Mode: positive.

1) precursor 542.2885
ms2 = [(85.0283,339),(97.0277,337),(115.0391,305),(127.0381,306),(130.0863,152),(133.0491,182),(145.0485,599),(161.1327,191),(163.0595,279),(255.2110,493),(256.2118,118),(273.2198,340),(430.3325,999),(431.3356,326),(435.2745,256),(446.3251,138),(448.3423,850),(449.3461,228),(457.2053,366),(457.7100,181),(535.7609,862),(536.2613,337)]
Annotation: Low-mass fragments fit 161.1327 C12H17+, 130.0863 C6H12NO2+, 115.0391 C5H7O3+, 85.0283 C4H5O2+. RT = 4.1 min

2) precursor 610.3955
ms2 = [(84.0808,93,"C5H10N+"),(127.0360,68),(130.0857,207,"C6H12NO2+"),(145.0492,71,"C6H9O4+"),(161.1331,48),(194.1016,154,"C7H16NO5+"),(255.2122,228),(256.2134,51),(273.2211,79,"C19H29O+"),(435.2738,154,"C25H39O6+"),(436.2775,47),(545.3543,43),(574.3734,57,"C33H52NO7+"),(575.3679,45),(578.4069,108),(579.4153,75),(592.2903,44),(592.3846,999,"C33H54NO8+"),(593.3870,389),(594.3929,88),(608.3819,473),(610.3966,360,"C33H56NO9+ precursor")]
Annotation: C33H56NO9+; most likely C33H55NO9 as [M+H]+. No structure assigned. Class: Steroids and steroid derivatives. (p = 0.86). RT = 4.2 min.
Candidates for C33H55NO9 [M+H]+, with the chance of each: CC1C2C(CC3C4CCC5CC(OC6OC(CO)C(O)C(O)C6O)CCC5(C)C4CCC32C)OC12NCC(CO)CC2O (in silico) (0.18) | other (0.82)

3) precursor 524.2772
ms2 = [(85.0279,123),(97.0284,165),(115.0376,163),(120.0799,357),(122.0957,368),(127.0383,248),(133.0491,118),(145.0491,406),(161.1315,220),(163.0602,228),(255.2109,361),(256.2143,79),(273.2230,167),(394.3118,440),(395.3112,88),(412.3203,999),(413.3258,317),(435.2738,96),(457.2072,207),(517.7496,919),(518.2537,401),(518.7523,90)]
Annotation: Low-mass fragments fit 161.1315 C12H17+, 122.0957 C8H12N+, 120.0799 C8H10N+, 115.0376 C5H7O3+, 97.0284 C5H5O2+, 85.0279 C4H5O2+. Possible markers: 120.0799 (phenylalanine immonium). RT = 4.2 min

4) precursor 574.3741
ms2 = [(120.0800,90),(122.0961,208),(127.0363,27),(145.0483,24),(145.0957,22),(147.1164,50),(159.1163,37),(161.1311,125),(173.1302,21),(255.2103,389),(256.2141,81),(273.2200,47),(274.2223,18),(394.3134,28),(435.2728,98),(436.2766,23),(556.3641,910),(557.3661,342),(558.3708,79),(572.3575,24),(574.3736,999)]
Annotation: Neutral losses: H2O to 556.3641. Low-mass fragments fit 161.1311 C12H17+, 147.1164 C11H15+, 122.0961 C8H12N+, 120.0800 C8H10N+. RT = 4.2 min

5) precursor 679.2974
ms2 = [(163.0370,104,"C7H5N3O2+•"),(166.0845,388),(204.0661,237,"C14H8N2+•"),(299.1385,130,"C17H19N2O3+"),(315.1357,115,"C22H19O2+"),(325.1188,336),(327.1347,99),(337.1161,999,"C19H17N2O4+"),(338.1217,184),(357.1447,177,"C19H21N2O5+"),(369.1474,94),(450.2009,103,"C25H28N3O5+"),(462.2041,153,"C19H32N3O10+"),(464.2184,332),(465.2271,91),(490.1970,892),(491.2015,428),(522.2236,633),(523.2266,140),(647.2682,225,"C34H39N4O9+"),(648.2702,166),(679.2955,165,"C35H43N4O10+ precursor")]
Annotation: Tentatively Hv-NCC-1, COC(=O)C1C(=O)c2c([nH]c(Cc3[nH]c(C=O)c(C)c3CCO)c2C)C1c1[nH]c(CC2NC(=O)C(C(O)CO)=C2C)c(C)c1CCC(=O)O (C35H42N4O10, [M+H]+). Class: Tetrapyrroles and derivatives. (p = 0.67). RT = 4.3 min.
Candidates for C35H42N4O10 [M+H]+, with the chance of each: Hv-NCC-1, COC(=O)C1C(=O)c2c([nH]c(Cc3[nH]c(C=O)c(C)c3CCO)c2C)C1c1[nH]c(CC2NC(=O)C(C(O)CO)=C2C)c(C)c1CCC(=O)O (0.67) | other (0.33)

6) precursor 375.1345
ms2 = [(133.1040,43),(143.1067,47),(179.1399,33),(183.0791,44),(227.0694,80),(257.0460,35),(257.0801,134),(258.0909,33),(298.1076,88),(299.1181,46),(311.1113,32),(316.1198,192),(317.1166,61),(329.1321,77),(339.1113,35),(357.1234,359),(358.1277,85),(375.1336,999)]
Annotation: Ranked ion formulas (unconfirmed): C22H19N2O4+ (82% of fragment height). The first would be C22H18N2O4 as [M+H]+. Under C22H19N2O4+: assigned ions: 357.1234 C22H17N2O3+, 339.1113 C22H15N2O2+, 317.1166 C21H17O3+, 299.1181 C20H15N2O+, 298.1076 C17H16NO4+, 258.0909 C18H12NO+, 257.0801 C15H13O4+, 227.0694 C14H11O3+, 183.0791 C13H11O+. Neutral losses: H2O to 357.1234. RT = 4.3 min

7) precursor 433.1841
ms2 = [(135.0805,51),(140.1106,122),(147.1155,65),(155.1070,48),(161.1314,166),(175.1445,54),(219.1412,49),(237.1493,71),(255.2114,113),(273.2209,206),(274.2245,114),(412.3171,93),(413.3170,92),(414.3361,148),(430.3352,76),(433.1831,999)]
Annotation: Low-mass fragments fit 161.1314 C12H17+, 147.1155 C11H15+, 135.0805 C9H11O+. RT = 4.5 min

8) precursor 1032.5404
ms2 = [(127.0380,5,"C6H7O3+"),(133.0497,9,"C5H9O4+"),(145.0492,25,"C6H9O4+"),(163.0589,15,"C6H11O5+"),(253.1937,24,"C19H25+"),(254.1983,6),(271.2049,10,"C19H27O+"),(295.1007,12,"C11H19O9+"),(325.1129,10,"C12H21O10+"),(396.3264,63,"C27H42NO+"),(397.3284,19),(414.3359,107,"C27H44NO2+"),(415.3398,32),(416.3449,7),(576.3896,41,"C33H54NO7+"),(577.3922,16),(870.4814,6,"C44H72NO16+"),(900.5052,7,"C49H74NO14+"),(1030.5277,6),(1032.5394,999,"C50H82NO21+ precursor")]
Annotation: [M+H]+ of C50H81NO21; a weak lead is CC1CC(O)C2C(C)C3C(CC4C5CC=C6CC(OC7OC(CO)C(OC8OC(CO)C(O)C(OC9OCC(O)C(O)C9O)C8OC8OC(CO)C(O)C(O)C8O)C(O)C7O)CCC6(C)C5CCC43C)N2C1 or something close to it. Class: Steroids and steroid derivatives. (p = 0.52). RT = 4.5 min.
Candidates for C50H81NO21 [M+H]+, with the chance of each: Dehydrotomatine, CC1CCC2(NC1)OC1CC3C4CC=C5CC(OC6OC(CO)C(OC7OC(CO)C(O)C(OC8OCC(O)C(O)C8O)C7OC7OC(CO)C(O)C(O)C7O)C(O)C6O)CCC5(C)C4CCC3(C)C1C2C (0.29) | CC1CCC2(C)C(=NC1)OC1CC3C4CCC5CC(OC6OC(CO)C(OC7OC(CO)C(O)C(OC8OCC(O)C(O)C8O)C7OC7OC(CO)C(O)C(O)C7O)C(O)C6O)CCC5(C)C4CCC3(C)C12 (0.09) | CC1CC(O)C2C(C)C3C(CC4C5CC=C6CC(OC7OC(CO)C(OC8OC(CO)C(O)C(OC9OCC(O)C(O)C9O)C8OC8OC(CO)C(O)C(O)C8O)C(O)C7O)CCC6(C)C5CCC43C)N2C1 (0.06) | other (0.56)

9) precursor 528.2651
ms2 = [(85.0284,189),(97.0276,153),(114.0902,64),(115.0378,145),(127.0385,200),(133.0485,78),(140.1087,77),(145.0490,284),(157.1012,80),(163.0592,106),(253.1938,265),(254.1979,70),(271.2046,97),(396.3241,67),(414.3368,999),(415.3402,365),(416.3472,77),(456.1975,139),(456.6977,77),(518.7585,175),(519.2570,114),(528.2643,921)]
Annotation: Low-mass fragments fit 157.1012 C12H13+, 115.0378 C5H7O3+, 85.0284 C4H5O2+. RT = 4.5 min

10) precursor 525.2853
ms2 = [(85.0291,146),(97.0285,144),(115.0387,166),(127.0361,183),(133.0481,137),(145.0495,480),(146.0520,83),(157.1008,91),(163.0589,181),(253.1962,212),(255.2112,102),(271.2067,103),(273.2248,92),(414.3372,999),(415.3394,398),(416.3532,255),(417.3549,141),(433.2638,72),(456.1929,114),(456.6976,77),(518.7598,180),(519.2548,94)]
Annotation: Low-mass fragments fit 157.1008 C12H13+, 115.0387 C5H7O3+, 97.0285 C5H5O2+. RT = 4.5 min

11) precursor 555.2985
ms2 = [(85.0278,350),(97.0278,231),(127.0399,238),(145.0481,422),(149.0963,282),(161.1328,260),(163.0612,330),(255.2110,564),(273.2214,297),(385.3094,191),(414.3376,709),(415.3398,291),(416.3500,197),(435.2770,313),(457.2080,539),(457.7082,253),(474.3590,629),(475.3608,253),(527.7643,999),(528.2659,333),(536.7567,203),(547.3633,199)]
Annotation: Low-mass fragments fit 149.0963 C10H13O+, 85.0278 C4H5O2+. RT = 4.5 min

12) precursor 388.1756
ms2 = [(153.0683,25),(155.0853,55,"C12H11+"),(182.0719,26),(183.0822,77),(199.0360,27),(199.0723,29),(209.0572,37),(226.0629,31),(227.0699,356,"C14H11O3+"),(228.0736,62),(257.0804,999,"C15H13O4+"),(258.0847,177),(259.0897,25)]
Annotation: C21H26NO6+; most likely C21H22O6 as [M+NH4]+. No structure assigned. (p = 0.86). RT = 4.7 min

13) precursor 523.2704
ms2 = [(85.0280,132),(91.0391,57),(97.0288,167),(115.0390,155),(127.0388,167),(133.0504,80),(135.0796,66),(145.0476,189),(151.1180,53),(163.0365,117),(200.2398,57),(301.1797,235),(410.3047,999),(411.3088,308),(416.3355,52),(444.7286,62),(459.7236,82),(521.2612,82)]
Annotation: Low-mass fragments fit 127.0388 C6H7O3+, 115.0390 C5H7O3+, 97.0288 C5H5O2+, 91.0391 C3H7O3+, 85.0280 C4H5O2+. RT = 4.7 min

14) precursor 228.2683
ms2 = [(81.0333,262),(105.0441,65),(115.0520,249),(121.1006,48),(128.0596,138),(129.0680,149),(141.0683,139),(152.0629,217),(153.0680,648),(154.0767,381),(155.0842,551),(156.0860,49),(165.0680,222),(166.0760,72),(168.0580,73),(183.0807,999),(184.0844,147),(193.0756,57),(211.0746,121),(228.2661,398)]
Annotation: No confident match or formula. RT = 4.7 min

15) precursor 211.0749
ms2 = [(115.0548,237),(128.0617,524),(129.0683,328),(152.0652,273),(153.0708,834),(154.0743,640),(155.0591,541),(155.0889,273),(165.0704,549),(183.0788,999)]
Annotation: Best ion formula, uncertain: C14H11O2+. This spectrum alone may not be enough to confirm it. RT = 4.7 min

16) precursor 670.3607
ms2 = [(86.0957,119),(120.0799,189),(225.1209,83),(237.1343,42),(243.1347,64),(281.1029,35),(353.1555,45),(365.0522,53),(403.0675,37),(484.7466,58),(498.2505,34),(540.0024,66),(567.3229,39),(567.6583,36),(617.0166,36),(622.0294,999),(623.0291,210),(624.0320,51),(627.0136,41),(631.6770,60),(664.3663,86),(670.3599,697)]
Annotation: Low-mass fragments fit 120.0799 C8H10N+, 86.0957 C5H12N+. Possible markers: 120.0799 (phenylalanine immonium). RT = 4.8 min

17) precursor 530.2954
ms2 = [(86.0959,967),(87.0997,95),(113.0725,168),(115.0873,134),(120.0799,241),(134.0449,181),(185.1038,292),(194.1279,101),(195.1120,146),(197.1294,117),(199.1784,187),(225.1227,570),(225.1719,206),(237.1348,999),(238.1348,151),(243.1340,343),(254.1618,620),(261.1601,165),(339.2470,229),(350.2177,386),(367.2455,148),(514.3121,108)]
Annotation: Low-mass fragments fit 120.0799 C8H10N+, 86.0959 C5H12N+. Possible markers: 120.0799 (phenylalanine immonium), 86.0959 (leucine or isoleucine immonium). RT = 4.9 min

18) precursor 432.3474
ms2 = [(107.0839,24),(112.0749,164,"C6H10NO+"),(113.0767,33),(135.0742,23),(161.1346,42),(255.2108,32),(273.2191,46,"C19H29O+"),(414.2282,24),(414.3370,999,"C27H44NO2+"),(415.3387,322),(416.3430,43)]
Annotation: [M+H]+ of C27H45NO3; a weak lead is CC1CNC2C(C)C3C(CC4C5CCC6CC(O)CCC6(C)C5CCC43C)OC2(O)C1 or something close to it. Class: Steroids and steroid derivatives. (p = 0.51). RT = 5.0 min.
Candidates for C27H45NO3 [M+H]+, with the chance of each: CC1CNC2C(C)C3C(CC4C5CCC6CC(O)CCC6(C)C5CCC43C)OC2(O)C1 (0.19) | CC1CNC2(CC1O)OC1CC3C4CCC5CC(O)CCC5(C)C4CCC3(C)C1C2C (0.06) | Peimine, CC1CCC2N(C1)CC1C3CC4C(CC(O)C5CC(O)CCC54C)C3CCC1C2(C)O (0.03) | other (0.72)

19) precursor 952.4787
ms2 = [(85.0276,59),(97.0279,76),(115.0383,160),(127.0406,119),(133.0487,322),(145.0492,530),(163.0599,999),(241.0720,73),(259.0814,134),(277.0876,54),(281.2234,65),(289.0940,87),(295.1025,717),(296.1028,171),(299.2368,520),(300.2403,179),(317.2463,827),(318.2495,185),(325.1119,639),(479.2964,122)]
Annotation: Low-mass fragments fit 115.0383 C5H7O3+, 85.0276 C4H5O2+. RT = 5.3 min

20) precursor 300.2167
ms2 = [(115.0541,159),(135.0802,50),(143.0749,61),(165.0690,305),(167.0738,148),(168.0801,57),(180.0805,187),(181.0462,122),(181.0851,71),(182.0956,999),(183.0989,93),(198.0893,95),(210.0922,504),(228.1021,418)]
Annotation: No annotation. RT = 5.5 min

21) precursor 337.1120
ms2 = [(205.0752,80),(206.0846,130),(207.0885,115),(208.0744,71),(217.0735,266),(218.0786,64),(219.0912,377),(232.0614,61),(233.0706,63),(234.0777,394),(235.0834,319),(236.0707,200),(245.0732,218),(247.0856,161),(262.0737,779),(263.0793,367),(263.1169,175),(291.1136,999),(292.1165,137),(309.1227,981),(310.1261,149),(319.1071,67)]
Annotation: Reads as metal adduct ion. (p = 0.61). RT = 5.7 min

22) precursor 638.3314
ms2 = [(122.0614,101),(140.0713,90),(152.0699,148,"C8H10NO2+"),(170.0795,63,"C8H12NO3+"),(188.0915,387,"C8H14NO4+"),(189.0954,54),(206.1022,133,"C8H16NO5+"),(220.0397,84),(294.0737,121),(335.1983,42),(335.2585,999),(336.2632,258),(337.2673,49),(536.2750,207,"C28H43NO7P+"),(537.2782,55),(554.2886,383,"C28H45NO8P+"),(555.2917,170),(584.3000,71),(585.3002,35),(602.3110,60),(620.3129,46),(638.3335,28,"C29H53NO12P+ precursor")]
Annotation: [M+H]+ of C29H52NO12P; a weak lead is Hexosyl LPE 18:3, CCC=CCC=CCC=CCCCCCCCC(=O)OC(CO)COP(=O)(O)OCCNC1OC(CO)C(O)C(O)C1O or something close to it. Class: Glycerophospholipids. (p = 0.57). RT = 6.4 min.
Candidates for C29H52NO12P [M+H]+, with the chance of each: Hexosyl LPE 18:3, CCC=CCC=CCC=CCCCCCCCC(=O)OC(CO)COP(=O)(O)OCCNC1OC(CO)C(O)C(O)C1O (0.19) | CCC=CCC=CCC=CCCCCCCCC(=O)OCC(O)COP(=O)(O)OCCNCC1(O)OCC(O)C(O)C1O (in silico) (0.07) | CCC=CCC=CCC=CCCCCCCCC(=O)OC(CO)COP(=O)(O)OCCNCC1(O)OCC(O)C(O)C1O (in silico) (0.04) | other (0.70)

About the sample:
Source given for the study: food metagenome
Instrument: maXis
Preparation in this study: Standard ethanol extraction of liquid foods; C18 reversed-phase UHPLC on a Bruker maXis Impact, positive polarity data-dependent MS/MS.
Extract: ethanol
Method: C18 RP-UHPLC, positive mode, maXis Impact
Study: GFOP - Food - Plate8 normalLQ
